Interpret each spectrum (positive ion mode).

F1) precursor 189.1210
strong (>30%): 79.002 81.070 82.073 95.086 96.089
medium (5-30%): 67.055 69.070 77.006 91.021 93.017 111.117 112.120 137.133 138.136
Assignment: No confident match or formula. It comes off at 160 s.

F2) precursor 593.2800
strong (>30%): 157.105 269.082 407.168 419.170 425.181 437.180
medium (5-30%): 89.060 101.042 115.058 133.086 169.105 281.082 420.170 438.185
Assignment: Unassigned. It comes off at 162 s.

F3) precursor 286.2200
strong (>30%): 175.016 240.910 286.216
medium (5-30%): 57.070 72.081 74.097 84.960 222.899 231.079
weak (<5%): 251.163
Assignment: Not annotated. It comes off at 187 s.

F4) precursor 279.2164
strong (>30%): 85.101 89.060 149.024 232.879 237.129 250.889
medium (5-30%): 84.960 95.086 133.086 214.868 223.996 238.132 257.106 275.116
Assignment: Best ion formula, uncertain: C14H31O5+. It comes off at 193 s.

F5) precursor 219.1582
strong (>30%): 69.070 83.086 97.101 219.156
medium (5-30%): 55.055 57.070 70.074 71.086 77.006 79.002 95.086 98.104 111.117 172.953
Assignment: No annotation. It comes off at 224 s.

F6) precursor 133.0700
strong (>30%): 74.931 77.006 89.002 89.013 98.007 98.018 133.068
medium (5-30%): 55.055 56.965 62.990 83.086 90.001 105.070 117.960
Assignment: Unknown. It comes off at 241 s.

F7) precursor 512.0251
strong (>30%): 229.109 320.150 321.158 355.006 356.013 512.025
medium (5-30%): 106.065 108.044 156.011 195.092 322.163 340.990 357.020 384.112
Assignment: Unassigned. It comes off at 244 s.

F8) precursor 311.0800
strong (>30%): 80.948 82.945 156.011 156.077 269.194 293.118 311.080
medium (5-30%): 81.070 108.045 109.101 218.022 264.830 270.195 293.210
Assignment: Best ion formula, uncertain: C12H15N4O4S+. It comes off at 251 s.

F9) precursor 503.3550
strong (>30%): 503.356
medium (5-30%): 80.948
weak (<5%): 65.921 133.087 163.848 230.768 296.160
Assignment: Best ion formula, uncertain: C25H52NaO8+. Another ion of the same compound would help confirm this. It comes off at 280 s.

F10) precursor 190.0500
strong (>30%): 149.024 [C8H5O3+ (C2H3N lost)]
medium (5-30%): 73.029 80.948 107.061 118.086 125.071
weak (<5%): 83.086 150.027
Assignment: Best ion formula, uncertain: C10H8NO3+. Another ion of the same compound would help confirm this. Confidence 0.86. It comes off at 282 s.

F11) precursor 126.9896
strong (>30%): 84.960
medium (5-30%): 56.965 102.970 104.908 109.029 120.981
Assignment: Reads as inorganic or metal-containing ion. Confidence 0.80. It comes off at 290 s.

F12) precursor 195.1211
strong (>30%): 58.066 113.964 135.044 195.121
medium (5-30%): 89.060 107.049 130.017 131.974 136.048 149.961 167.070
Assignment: Tentatively (4-carboxyphenyl)methyl-trimethylazanium, C[N+](C)(C)Cc1ccc(C(=O)O)cc1 (C11H16NO2, [M]+). The selected precursor is its M+1 isotope peak. Confidence 0.53. It comes off at 299 s.

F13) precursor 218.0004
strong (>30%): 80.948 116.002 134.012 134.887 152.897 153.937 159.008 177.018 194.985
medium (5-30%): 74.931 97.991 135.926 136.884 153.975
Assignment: Reads as inorganic or metal-containing ion. Confidence 0.80. It comes off at 322 s.

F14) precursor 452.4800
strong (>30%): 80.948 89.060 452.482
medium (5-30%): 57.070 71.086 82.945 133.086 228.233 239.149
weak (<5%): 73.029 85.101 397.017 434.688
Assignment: Unknown. It comes off at 323 s.

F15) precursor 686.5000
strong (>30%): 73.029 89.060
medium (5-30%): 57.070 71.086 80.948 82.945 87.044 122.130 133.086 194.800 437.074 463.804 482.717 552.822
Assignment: No confident match or formula. It comes off at 324 s.

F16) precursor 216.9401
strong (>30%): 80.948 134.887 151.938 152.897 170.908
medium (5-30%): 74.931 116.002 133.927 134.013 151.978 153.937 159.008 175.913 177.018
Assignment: Reads as inorganic or metal-containing ion. Confidence 0.65. It comes off at 331 s.

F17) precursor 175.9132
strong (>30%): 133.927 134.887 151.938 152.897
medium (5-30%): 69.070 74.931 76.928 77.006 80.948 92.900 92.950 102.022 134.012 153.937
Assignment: Reads as inorganic or metal-containing ion. This scan alone may not settle the call. Confidence 0.78. It comes off at 334 s.

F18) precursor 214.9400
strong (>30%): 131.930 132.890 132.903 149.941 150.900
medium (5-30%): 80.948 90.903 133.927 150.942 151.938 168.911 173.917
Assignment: Reads as inorganic or metal-containing ion. Confidence 0.65. It comes off at 338 s.

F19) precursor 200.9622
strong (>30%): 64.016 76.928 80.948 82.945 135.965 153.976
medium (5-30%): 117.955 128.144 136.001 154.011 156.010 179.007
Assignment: Reads as inorganic or metal-containing ion. Confidence 0.65. It comes off at 340 s.

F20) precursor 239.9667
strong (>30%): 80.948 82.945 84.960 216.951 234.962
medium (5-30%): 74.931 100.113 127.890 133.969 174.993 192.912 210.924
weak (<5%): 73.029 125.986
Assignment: Reads as inorganic or metal-containing ion. Confidence 0.80. It comes off at 356 s.

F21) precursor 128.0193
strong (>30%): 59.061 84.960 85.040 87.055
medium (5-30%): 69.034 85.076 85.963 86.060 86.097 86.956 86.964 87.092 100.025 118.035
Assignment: Neutral losses: CO to 100.025. It comes off at 359 s.

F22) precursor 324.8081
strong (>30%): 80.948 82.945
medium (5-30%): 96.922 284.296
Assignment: Reads as inorganic or metal-containing ion. Confidence 0.80. It comes off at 360 s.

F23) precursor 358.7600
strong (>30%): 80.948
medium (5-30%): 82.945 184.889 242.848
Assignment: Reads as inorganic or metal-containing ion. Confidence 0.80. It comes off at 360 s.

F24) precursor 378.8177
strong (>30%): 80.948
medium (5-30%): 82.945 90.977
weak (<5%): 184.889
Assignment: Reads as inorganic or metal-containing ion. Confidence 0.65. It comes off at 377 s.

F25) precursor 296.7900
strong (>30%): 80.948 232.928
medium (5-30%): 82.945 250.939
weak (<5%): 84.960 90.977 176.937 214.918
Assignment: Reads as inorganic or metal-containing ion. Confidence 0.65. It comes off at 378 s.

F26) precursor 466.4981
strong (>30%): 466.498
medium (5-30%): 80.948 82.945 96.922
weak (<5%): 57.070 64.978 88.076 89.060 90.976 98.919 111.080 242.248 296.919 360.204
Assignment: Unknown. It comes off at 389 s.

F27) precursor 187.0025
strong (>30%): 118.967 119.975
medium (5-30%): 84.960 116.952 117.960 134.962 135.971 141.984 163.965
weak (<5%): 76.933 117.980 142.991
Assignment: Reads as inorganic or metal-containing ion. Confidence 0.65. It comes off at 402 s.

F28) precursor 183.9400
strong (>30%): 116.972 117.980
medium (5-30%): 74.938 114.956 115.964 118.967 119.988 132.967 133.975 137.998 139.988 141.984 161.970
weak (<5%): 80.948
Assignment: Reads as inorganic or metal-containing ion. Confidence 0.80. It comes off at 419 s.

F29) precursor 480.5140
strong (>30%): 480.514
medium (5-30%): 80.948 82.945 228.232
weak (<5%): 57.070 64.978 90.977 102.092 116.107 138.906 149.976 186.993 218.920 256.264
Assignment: Best ion formula, uncertain: C32H66NO+. It comes off at 429 s.

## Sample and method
Source given for the study: environmental samples
MS platform: Q Exactive
Preparation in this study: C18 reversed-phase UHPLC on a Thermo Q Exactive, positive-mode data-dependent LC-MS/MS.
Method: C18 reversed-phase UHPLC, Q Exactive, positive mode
Title: EMP 500 Metabolomics
Keywords: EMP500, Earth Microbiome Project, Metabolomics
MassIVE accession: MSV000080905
